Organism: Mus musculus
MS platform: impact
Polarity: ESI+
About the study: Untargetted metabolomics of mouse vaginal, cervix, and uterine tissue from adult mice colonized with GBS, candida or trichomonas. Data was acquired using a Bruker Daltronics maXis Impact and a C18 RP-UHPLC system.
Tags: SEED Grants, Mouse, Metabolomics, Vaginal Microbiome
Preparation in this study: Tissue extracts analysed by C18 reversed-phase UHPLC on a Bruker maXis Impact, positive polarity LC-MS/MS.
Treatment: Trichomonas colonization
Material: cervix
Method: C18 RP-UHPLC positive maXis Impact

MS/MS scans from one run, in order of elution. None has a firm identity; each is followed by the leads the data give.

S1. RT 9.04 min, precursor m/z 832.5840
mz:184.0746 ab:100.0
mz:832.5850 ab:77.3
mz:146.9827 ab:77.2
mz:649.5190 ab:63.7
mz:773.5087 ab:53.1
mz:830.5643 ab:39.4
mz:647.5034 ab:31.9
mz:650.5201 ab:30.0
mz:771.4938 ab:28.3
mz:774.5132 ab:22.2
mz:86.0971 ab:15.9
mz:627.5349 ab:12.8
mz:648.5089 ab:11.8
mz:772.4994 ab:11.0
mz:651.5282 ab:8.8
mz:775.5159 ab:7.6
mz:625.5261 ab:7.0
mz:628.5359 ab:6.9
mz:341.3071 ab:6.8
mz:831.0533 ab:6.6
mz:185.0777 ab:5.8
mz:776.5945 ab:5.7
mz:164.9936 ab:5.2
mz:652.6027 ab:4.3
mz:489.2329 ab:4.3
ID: Tentative composition C46H84NNaO8P+. Likely class: Glycerophospholipids. (p = 0.61).
Peaks:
- 832.5850 C46H84NNaO8P+ precursor
- 773.5087 C43H75NaO8P+ (loss of C3H9N)
- 628.5359 C40H70NO4+
- 341.3071 C21H41O3+
- 164.9936 C2H7NaO5P+
- 146.9827 C2H5NaO4P+
- 86.0971 C5H12N+

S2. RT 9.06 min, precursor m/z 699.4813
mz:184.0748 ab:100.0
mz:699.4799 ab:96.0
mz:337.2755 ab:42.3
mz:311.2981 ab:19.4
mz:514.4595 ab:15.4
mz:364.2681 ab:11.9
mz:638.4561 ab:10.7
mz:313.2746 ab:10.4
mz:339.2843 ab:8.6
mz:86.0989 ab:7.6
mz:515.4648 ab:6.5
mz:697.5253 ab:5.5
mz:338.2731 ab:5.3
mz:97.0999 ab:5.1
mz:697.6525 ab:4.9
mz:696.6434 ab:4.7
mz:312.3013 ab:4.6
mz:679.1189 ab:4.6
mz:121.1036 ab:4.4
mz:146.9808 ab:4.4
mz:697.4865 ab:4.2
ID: Tentatively the lipid PC 30:4 (C38H68NO8P, [M+H]+). The selected precursor is its M+1 isotope peak. (p = 0.60)

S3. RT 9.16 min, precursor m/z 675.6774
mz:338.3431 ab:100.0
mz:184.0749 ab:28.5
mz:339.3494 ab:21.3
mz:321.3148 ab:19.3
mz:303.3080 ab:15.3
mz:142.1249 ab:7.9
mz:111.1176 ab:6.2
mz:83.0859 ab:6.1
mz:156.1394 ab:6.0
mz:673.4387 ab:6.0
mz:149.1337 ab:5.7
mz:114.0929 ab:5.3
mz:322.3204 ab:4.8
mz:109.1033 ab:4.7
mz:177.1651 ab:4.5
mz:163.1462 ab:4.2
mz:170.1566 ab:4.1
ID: Tentative composition C44H87N2O2+. (p = 0.85).
Peaks:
- 338.3431 C22H44NO+
- 321.3148 C22H41O+
- 303.3080 C22H39+
- 177.1651 C13H21+
- 163.1462 C7H19N2O2+
- 156.1394 C9H18NO+
- 149.1337 C11H17+
- 114.0929 C6H12NO+
- 111.1176 C8H15+
- 83.0859 C6H11+

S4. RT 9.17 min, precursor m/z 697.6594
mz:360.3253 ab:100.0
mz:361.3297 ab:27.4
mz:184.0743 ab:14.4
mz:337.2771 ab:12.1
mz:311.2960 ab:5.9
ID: The ion is C44H86N2NaO2+. A better scan would help confirm this. (p = 0.93).
Peaks:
- 311.2960 C20H39O2+

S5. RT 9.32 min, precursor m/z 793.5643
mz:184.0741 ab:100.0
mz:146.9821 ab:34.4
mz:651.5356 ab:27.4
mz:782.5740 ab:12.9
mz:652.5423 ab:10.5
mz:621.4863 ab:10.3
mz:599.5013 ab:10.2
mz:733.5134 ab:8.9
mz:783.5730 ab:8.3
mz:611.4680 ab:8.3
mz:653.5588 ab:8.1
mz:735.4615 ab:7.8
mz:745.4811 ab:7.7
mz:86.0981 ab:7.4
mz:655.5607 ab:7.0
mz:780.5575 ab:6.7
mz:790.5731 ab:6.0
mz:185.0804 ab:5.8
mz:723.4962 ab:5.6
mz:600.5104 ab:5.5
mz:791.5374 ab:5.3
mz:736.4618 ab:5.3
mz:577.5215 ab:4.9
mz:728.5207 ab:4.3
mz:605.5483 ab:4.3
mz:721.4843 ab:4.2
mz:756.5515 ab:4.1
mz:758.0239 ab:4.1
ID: Tentative composition C45H79NO8P+. The selected precursor is its M+1 isotope peak. (p = 0.56)

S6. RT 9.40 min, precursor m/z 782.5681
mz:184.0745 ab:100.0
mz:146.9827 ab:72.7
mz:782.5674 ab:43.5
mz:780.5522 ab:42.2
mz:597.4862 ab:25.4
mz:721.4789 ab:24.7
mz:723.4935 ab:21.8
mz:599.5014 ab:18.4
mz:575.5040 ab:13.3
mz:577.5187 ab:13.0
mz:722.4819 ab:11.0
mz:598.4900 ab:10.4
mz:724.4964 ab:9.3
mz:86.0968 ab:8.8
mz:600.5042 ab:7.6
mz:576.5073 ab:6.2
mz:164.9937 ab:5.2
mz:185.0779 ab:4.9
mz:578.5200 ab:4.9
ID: Tentative composition C42H82NNaO8P+. Likely class: Glycerophospholipids. (p = 0.86).
Peaks:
- 782.5674 C42H82NNaO8P+ precursor
- 723.4935 C39H73NaO8P+ (loss of C3H9N)
- 164.9937 C2H7NaO5P+
- 146.9827 C2H5NaO4P+
- 86.0968 C5H12N+

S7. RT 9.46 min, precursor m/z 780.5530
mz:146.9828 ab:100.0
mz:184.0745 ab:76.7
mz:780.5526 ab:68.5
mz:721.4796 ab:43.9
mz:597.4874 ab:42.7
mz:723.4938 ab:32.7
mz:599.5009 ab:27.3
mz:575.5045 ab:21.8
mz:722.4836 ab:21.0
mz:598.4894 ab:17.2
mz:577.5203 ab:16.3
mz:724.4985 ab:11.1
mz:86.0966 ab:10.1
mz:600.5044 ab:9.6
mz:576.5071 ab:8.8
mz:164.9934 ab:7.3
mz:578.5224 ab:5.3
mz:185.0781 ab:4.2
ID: Tentatively the lipid PC 34:2 (C42H80NO8P, [M+Na]+). (p = 0.52).
Peaks:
- 780.5526 C42H80NNaO8P+ precursor
- 723.4938 C39H73NaO8P+ (loss of C3H7N)
- 721.4796 C39H71NaO8P+ (loss of C3H9N)
- 164.9934 C2H7NaO5P+
- 146.9828 C2H5NaO4P+
- 86.0966 C5H12N+

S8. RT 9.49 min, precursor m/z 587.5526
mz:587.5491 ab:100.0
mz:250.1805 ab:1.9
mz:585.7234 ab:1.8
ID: Likely inorganic or metal-containing ion. A better scan would help confirm this. (p = 0.57)

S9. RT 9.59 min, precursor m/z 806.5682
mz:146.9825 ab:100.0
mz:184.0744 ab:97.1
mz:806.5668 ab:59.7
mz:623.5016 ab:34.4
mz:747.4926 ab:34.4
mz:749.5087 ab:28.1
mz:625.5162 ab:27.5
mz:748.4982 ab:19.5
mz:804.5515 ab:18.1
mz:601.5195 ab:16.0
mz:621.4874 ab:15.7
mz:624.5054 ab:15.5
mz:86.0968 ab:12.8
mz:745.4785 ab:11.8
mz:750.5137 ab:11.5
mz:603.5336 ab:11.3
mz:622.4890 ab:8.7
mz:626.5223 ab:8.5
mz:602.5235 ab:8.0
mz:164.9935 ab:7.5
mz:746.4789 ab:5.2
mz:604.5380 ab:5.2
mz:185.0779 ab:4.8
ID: Tentative composition C44H82NNaO8P+. Likely class: Glycerophospholipids. (p = 0.74).
Peaks:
- 806.5668 C44H82NNaO8P+ precursor
- 749.5087 C41H75NaO8P+ (loss of C3H7N)
- 748.4982 C40H72NNaO8P+ (loss of C4H10)
- 747.4926 C41H73NaO8P+ (loss of C3H9N)
- 164.9935 C2H7NaO5P+
- 146.9825 C2H5NaO4P+
- 86.0968 C5H12N+

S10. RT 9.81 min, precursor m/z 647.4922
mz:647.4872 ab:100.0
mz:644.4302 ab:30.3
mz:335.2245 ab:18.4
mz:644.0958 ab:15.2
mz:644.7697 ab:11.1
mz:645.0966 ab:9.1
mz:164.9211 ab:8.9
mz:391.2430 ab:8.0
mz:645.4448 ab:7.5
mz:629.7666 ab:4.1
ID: Tentative composition C37H68NaO7+. A better scan would help confirm this.

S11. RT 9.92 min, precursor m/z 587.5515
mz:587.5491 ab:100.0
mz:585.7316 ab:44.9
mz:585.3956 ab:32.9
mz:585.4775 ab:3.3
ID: The ion is C36H72N2NaO2+. Another ion of the same compound would help confirm this.

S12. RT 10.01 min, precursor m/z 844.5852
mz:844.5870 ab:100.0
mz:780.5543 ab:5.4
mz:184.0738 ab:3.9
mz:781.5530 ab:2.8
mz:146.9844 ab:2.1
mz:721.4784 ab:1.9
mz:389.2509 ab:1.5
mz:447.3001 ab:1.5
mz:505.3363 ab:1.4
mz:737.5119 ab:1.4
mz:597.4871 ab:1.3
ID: Tentative composition C47H84NNaO8P+.
Peaks:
- 844.5870 C47H84NNaO8P+ precursor
- 781.5530 C46H79NaO6P+ (loss of CH5NO2)
- 721.4784 C39H71NaO8P+
- 146.9844 C4H4O4P+

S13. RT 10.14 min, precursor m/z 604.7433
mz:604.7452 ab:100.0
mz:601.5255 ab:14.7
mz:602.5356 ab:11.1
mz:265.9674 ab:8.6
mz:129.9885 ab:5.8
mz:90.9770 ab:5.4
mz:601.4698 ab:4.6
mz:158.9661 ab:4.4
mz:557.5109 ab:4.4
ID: Likely inorganic or metal-containing ion. (p = 0.80)

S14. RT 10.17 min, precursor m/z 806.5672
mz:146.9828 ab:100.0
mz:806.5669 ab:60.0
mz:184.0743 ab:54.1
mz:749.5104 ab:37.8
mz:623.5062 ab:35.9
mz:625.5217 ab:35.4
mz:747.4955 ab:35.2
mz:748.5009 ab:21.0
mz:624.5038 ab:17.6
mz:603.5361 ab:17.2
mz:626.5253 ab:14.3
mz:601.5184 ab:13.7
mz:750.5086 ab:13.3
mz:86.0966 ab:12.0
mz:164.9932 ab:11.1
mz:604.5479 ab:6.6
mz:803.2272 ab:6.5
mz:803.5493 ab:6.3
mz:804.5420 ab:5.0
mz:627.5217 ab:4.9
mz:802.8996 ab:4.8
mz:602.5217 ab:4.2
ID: Tentative composition C46H81NO8P+. Likely class: Glycerophospholipids. (p = 0.63).
Peaks:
- 806.5669 C46H81NO8P+ precursor
- 750.5086 C42H73NO8P+ (loss of C4H8)
- 749.5104 C43H74O8P+ (loss of C3H7N)
- 747.4955 C43H72O8P+ (loss of C3H9N)
- 603.5361 C39H71O4+
- 184.0743 C5H15NO4P+
- 86.0966 C5H12N+

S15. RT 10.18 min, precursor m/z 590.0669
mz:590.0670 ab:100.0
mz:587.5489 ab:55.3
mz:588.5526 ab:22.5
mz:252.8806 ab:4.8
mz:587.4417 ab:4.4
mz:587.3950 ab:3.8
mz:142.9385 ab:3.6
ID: Likely inorganic or metal-containing ion. A better scan would help confirm this. (p = 0.78)

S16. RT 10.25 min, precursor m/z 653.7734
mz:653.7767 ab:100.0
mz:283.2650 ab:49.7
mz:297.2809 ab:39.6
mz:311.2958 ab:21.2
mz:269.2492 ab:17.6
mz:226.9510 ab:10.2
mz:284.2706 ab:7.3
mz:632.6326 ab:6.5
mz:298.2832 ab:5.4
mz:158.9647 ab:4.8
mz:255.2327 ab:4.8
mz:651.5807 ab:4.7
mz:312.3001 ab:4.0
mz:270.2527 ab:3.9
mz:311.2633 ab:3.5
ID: Likely inorganic or metal-containing ion. A better scan would help confirm this. (p = 0.76)

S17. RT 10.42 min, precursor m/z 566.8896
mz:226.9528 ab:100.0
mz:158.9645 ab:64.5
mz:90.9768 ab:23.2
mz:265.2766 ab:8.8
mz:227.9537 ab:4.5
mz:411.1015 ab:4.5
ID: Likely inorganic or metal-containing ion. (p = 0.80)

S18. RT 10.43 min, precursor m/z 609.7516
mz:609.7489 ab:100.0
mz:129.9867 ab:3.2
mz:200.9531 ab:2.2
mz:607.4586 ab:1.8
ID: Likely inorganic or metal-containing ion. A better scan would help confirm this. (p = 0.78)

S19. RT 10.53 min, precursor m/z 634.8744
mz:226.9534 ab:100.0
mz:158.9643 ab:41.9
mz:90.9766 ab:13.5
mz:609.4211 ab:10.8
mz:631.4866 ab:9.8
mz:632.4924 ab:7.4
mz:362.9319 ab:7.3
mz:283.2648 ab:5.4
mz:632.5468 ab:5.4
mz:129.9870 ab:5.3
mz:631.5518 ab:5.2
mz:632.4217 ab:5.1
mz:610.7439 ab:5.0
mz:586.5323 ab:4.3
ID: Likely inorganic or metal-containing ion. (p = 0.80)
